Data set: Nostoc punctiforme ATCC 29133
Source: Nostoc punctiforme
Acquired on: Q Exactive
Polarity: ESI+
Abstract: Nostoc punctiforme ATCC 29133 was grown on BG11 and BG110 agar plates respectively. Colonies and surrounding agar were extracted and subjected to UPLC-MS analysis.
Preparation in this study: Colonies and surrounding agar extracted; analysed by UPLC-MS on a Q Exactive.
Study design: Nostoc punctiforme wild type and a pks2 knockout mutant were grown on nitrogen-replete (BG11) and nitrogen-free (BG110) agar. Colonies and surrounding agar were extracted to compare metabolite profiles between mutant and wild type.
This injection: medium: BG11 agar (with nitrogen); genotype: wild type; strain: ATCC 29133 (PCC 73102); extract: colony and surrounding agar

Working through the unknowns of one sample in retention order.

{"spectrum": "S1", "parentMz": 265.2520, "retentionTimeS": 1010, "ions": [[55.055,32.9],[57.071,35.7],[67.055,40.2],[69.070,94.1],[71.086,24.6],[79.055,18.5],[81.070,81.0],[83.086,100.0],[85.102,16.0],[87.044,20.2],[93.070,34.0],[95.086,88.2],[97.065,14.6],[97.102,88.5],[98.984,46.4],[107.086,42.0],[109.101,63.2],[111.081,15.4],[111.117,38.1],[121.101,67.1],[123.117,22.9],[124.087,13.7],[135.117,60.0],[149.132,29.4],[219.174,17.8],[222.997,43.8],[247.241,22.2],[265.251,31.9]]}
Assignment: By mass alone: 123.117 C9H15+, 121.101 C9H13+, 111.117 C8H15+, 111.081 C7H11O+, 109.101 C8H13+, 107.086 C8H11+, 97.102 C7H13+, 97.065 C6H9O+, 95.086 C7H11+, 93.070 C7H9+, 85.102 C6H13+, 83.086 C6H11+, 81.070 C6H9+, 79.055 C6H7+, 71.086 C5H11+, 69.070 C5H9+, 67.055 C5H7+. No confident formula. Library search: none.

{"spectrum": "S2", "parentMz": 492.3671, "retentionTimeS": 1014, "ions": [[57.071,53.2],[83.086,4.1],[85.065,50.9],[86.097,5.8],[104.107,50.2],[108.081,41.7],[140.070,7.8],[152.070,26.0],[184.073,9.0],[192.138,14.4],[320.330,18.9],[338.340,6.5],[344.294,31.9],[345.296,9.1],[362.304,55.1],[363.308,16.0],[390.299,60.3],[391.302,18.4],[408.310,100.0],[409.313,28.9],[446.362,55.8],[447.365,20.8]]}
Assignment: By mass alone: 108.081 C7H10N+, 104.107 C5H14NO+, 86.097 C5H12N+, 85.065 C5H9O+. No confident formula. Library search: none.

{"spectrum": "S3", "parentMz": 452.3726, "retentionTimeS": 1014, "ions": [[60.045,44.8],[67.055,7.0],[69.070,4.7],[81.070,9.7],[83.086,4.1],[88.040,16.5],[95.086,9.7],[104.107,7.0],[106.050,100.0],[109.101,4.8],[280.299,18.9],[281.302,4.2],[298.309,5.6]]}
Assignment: By mass alone: 106.050 C3H8NO3+, 104.107 C5H14NO+, 95.086 C7H11+, 88.040 C3H6NO2+, 81.070 C6H9+, 67.055 C5H7+, 60.045 C2H6NO+. No confident formula. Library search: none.

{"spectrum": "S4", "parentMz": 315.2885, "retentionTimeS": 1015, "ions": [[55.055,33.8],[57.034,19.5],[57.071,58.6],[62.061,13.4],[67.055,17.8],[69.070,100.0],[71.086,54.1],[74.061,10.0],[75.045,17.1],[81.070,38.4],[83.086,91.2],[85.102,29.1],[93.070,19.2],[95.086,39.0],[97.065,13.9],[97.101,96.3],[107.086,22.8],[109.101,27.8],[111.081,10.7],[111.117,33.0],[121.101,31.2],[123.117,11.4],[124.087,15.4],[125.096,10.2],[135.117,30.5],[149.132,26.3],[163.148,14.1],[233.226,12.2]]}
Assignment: By mass alone: 111.117 C8H15+, 111.081 C7H11O+, 109.101 C8H13+, 107.086 C8H11+, 97.101 C7H13+, 97.065 C6H9O+, 95.086 C7H11+, 93.070 C7H9+, 85.102 C6H13+, 83.086 C6H11+, 81.070 C6H9+, 75.045 C3H7O2+, 74.061 C3H8NO+, 71.086 C5H11+, 69.070 C5H9+, 67.055 C5H7+, 62.061 C2H8NO+. No confident formula. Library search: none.

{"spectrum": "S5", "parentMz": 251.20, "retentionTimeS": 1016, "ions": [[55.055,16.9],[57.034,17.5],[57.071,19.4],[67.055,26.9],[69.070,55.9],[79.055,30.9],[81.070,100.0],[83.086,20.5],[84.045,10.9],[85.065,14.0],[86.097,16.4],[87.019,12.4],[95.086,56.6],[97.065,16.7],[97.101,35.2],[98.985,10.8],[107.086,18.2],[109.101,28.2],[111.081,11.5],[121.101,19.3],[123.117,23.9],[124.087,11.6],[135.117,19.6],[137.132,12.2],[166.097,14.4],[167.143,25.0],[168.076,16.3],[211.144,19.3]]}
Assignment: By mass alone: 137.132 C10H17+, 123.117 C9H15+, 121.101 C9H13+, 111.081 C7H11O+, 109.101 C8H13+, 107.086 C8H11+, 97.101 C7H13+, 97.065 C6H9O+, 95.086 C7H11+, 86.097 C5H12N+, 85.065 C5H9O+, 83.086 C6H11+, 81.070 C6H9+, 79.055 C6H7+, 69.070 C5H9+, 67.055 C5H7+. No confident formula. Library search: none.

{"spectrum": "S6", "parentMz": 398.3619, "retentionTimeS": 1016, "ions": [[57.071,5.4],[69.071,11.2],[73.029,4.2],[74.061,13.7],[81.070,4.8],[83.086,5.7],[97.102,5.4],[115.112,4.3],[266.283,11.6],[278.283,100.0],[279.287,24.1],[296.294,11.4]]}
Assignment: By mass alone: 97.102 C7H13+, 83.086 C6H11+, 74.061 C3H8NO+, 69.071 C5H9+. No confident formula. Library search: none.

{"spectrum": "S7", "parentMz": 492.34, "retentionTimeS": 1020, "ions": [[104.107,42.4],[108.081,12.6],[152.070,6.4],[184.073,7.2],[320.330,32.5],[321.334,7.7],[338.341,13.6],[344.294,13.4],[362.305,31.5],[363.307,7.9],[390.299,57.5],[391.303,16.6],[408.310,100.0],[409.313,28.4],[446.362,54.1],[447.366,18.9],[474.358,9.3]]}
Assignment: By mass alone: 108.081 C7H10N+, 104.107 C5H14NO+. No confident formula. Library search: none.

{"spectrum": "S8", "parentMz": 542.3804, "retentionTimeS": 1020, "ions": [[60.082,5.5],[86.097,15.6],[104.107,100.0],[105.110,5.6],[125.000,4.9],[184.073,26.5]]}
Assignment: By mass alone: 104.107 C5H14NO+, 86.097 C5H12N+. No confident formula. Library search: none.

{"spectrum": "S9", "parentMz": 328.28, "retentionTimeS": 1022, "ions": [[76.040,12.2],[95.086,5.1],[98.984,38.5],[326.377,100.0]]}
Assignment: By mass alone: 95.086 C7H11+, 76.040 C2H6NO2+. No confident formula. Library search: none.

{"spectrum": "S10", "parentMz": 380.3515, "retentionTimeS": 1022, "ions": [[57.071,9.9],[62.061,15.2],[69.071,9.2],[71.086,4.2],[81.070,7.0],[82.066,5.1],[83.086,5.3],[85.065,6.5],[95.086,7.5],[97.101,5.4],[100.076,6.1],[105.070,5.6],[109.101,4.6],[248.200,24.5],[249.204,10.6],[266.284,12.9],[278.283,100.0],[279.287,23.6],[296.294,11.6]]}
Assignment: By mass alone: 105.070 C8H9+, 100.076 C5H10NO+, 97.101 C7H13+, 95.086 C7H11+, 85.065 C5H9O+, 83.086 C6H11+, 82.066 C5H8N+, 81.070 C6H9+, 69.071 C5H9+, 62.061 C2H8NO+. No confident formula. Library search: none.

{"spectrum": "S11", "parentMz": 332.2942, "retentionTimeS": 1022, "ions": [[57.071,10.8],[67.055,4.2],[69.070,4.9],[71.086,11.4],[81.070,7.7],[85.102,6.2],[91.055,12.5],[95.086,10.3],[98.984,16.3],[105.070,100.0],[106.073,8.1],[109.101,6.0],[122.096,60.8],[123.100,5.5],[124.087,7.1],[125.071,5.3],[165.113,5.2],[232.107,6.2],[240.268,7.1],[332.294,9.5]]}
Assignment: By mass alone: 125.071 C6H9N2O+, 124.087 C6H10N3+, 122.096 C8H12N+, 109.101 C8H13+, 105.070 C8H9+, 95.086 C7H11+, 91.055 C7H7+, 85.102 C6H13+, 81.070 C6H9+, 71.086 C5H11+. No confident formula. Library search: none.

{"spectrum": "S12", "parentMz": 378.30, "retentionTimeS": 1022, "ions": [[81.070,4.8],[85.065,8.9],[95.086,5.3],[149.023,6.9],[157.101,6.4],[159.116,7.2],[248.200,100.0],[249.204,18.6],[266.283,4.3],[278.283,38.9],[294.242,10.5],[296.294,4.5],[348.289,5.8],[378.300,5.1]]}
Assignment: By mass alone: 95.086 C7H11+, 85.065 C5H9O+. No confident formula. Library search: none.

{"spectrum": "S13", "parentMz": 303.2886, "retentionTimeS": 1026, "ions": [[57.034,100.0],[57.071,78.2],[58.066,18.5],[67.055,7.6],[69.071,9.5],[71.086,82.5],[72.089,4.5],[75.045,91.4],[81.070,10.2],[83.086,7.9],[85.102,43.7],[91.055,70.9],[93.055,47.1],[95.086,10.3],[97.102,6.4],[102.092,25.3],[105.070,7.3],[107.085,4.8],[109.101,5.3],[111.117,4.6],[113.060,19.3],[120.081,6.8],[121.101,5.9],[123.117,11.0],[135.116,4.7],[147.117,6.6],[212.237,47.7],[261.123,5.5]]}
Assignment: By mass alone: 102.092 C5H12NO+, 97.102 C7H13+, 95.086 C7H11+, 93.055 C3H9O3+, 91.055 C7H7+, 85.102 C6H13+, 83.086 C6H11+, 81.070 C6H9+, 75.045 C3H7O2+, 71.086 C5H11+, 67.055 C5H7+. No confident formula. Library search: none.

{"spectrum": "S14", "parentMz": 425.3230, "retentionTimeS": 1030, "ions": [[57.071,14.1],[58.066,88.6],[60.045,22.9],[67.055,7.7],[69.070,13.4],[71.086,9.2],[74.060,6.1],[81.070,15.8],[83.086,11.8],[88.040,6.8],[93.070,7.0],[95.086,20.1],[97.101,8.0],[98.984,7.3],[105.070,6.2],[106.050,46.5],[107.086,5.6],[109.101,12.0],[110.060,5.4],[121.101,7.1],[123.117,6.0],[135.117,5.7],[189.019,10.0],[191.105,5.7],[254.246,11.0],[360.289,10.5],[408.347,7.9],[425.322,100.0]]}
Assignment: By mass alone: 135.117 C10H15+, 123.117 C9H15+, 121.101 C9H13+, 110.060 C6H8NO+, 109.101 C8H13+, 107.086 C8H11+, 106.050 C3H8NO3+, 105.070 C8H9+, 97.101 C7H13+, 95.086 C7H11+, 93.070 C7H9+, 88.040 C3H6NO2+, 83.086 C6H11+, 81.070 C6H9+, 74.060 C3H8NO+, 71.086 C5H11+, 69.070 C5H9+, 67.055 C5H7+, 60.045 C2H6NO+, 58.066 C3H8N+. No confident formula. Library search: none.

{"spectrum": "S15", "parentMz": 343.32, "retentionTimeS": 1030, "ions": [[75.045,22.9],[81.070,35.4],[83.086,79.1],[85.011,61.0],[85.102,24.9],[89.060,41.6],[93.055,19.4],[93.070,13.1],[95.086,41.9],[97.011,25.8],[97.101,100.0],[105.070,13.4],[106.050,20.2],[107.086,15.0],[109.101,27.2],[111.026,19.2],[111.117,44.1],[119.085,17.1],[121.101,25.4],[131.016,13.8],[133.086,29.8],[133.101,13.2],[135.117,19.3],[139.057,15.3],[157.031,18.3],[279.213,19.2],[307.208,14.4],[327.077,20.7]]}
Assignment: By mass alone: 121.101 C9H13+, 119.085 C9H11+, 111.117 C8H15+, 109.101 C8H13+, 107.086 C8H11+, 106.050 C3H8NO3+, 105.070 C8H9+, 97.101 C7H13+, 95.086 C7H11+, 93.070 C7H9+, 93.055 C3H9O3+, 89.060 C4H9O2+, 85.102 C6H13+, 83.086 C6H11+, 81.070 C6H9+, 75.045 C3H7O2+. No confident formula. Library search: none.

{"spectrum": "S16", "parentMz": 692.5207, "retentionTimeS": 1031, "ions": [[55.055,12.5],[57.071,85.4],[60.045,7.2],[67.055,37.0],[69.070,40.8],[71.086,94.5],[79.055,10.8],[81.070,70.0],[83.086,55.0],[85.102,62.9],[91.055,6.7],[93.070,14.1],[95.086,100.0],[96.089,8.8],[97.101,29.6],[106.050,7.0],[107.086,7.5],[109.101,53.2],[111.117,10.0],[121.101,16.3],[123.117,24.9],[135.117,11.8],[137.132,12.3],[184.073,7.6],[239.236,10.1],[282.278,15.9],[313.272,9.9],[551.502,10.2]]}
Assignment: By mass alone: 123.117 C9H15+, 121.101 C9H13+, 111.117 C8H15+, 109.101 C8H13+, 107.086 C8H11+, 106.050 C3H8NO3+, 97.101 C7H13+, 95.086 C7H11+, 93.070 C7H9+, 91.055 C7H7+, 85.102 C6H13+, 83.086 C6H11+, 81.070 C6H9+, 79.055 C6H7+, 71.086 C5H11+, 69.070 C5H9+, 67.055 C5H7+. No confident formula. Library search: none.

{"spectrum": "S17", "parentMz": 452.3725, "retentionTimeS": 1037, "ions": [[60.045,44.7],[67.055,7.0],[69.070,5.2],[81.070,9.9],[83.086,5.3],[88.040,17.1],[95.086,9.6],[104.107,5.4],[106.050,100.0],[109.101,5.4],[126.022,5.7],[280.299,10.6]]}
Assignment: By mass alone: 109.101 C8H13+, 106.050 C3H8NO3+, 104.107 C5H14NO+, 95.086 C7H11+, 88.040 C3H6NO2+, 83.086 C6H11+, 81.070 C6H9+, 69.070 C5H9+, 67.055 C5H7+, 60.045 C2H6NO+. No confident formula. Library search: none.

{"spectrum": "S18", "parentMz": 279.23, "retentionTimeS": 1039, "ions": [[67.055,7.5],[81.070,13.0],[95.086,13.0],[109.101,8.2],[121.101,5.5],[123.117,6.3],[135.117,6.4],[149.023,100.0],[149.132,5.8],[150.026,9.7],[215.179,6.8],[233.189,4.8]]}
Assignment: By mass alone: 123.117 C9H15+, 121.101 C9H13+, 109.101 C8H13+, 67.055 C5H7+. No confident formula. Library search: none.

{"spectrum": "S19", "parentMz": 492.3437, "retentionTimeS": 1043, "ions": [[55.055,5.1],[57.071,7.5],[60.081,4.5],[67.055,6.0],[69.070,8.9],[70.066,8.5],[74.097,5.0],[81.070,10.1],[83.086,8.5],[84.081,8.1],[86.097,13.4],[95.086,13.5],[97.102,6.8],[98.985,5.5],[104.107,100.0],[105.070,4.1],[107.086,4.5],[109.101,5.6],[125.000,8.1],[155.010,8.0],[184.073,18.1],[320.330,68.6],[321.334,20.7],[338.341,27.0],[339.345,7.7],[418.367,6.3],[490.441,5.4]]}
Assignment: By mass alone: 109.101 C8H13+, 104.107 C5H14NO+, 97.102 C7H13+, 95.086 C7H11+, 86.097 C5H12N+, 84.081 C5H10N+, 83.086 C6H11+, 81.070 C6H9+, 74.097 C4H12N+, 70.066 C4H8N+, 69.070 C5H9+, 67.055 C5H7+. No confident formula. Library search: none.
